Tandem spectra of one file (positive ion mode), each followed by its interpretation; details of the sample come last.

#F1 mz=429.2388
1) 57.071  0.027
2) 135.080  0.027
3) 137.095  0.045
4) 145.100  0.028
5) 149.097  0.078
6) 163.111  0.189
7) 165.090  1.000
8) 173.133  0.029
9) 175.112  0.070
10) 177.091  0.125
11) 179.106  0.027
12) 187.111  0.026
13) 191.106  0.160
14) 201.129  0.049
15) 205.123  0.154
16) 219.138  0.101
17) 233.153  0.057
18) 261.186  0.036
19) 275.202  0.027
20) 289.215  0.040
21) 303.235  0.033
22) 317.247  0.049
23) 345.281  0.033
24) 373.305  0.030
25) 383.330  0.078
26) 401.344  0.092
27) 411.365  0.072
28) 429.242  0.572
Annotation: Formula candidates: C24H33N2O5+, score 0.17; C22H38O6P+, score 0.14. Retention time: 756 s.

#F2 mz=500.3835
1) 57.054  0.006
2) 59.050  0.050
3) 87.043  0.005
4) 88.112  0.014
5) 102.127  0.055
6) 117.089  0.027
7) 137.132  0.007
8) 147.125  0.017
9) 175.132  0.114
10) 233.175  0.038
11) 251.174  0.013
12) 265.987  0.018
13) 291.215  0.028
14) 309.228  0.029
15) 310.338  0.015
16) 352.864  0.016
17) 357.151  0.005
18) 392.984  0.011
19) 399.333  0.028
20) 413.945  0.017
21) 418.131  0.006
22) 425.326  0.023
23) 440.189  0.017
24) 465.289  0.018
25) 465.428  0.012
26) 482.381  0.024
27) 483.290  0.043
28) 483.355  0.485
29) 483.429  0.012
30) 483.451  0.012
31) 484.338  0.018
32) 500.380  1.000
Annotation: Precursor loses NH3 to 483.355. Fragments with one fitting formula: 102.127 C6H16N+, 59.050 C3H7O+. Retention time: 768 s.

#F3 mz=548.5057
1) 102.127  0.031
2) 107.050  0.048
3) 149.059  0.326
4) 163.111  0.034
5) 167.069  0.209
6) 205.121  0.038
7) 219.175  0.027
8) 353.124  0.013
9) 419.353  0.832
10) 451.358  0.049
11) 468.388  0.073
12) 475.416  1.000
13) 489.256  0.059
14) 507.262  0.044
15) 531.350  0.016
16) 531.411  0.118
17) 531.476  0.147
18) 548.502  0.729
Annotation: Likely Irganox 1076, CCCCCCCCCCCCCCCCCCOC(=O)CCc1cc(C(C)(C)C)c(O)c(C(C)(C)C)c1 or a close isomer (C35H62O3, [M+NH4]+). Retention time: 961 s.
Structure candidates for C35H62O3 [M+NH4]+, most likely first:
  38% Irganox 1076, CCCCCCCCCCCCCCCCCCOC(=O)CCc1cc(C(C)(C)C)c(O)c(C(C)(C)C)c1
  3% octadecyl 3-(2,3-ditert-butyl-4-hydroxyphenyl)propanoate, CCCCCCCCCCCCCCCCCCOC(=O)CCc1ccc(O)c(C(C)(C)C)c1C(C)(C)C
  59% other
Fragment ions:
  548.502: C35H66NO3+ precursor
  531.476: C35H63O3+ loss of NH3
  475.416: C31H55O3+ loss of C4H11N
  419.353: C27H47O3+ loss of C8H19N
  167.069: C9H11O3+
  149.059: C9H9O2+
  107.050: C7H7O+

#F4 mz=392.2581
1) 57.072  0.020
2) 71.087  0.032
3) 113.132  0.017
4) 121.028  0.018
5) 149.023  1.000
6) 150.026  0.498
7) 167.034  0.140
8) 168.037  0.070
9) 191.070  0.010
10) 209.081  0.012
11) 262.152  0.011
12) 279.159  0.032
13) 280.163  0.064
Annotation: Formula candidates: C18H38N3O4S+, score 0.20. Retention time: 1058 s.

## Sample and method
Species: Mus musculus
Study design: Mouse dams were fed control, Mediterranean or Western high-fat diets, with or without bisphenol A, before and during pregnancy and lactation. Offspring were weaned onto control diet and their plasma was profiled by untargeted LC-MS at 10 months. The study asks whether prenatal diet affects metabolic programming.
Sample metadata: time: 10 months; treatment: maternal Western diet plus BPA; material: plasma
Data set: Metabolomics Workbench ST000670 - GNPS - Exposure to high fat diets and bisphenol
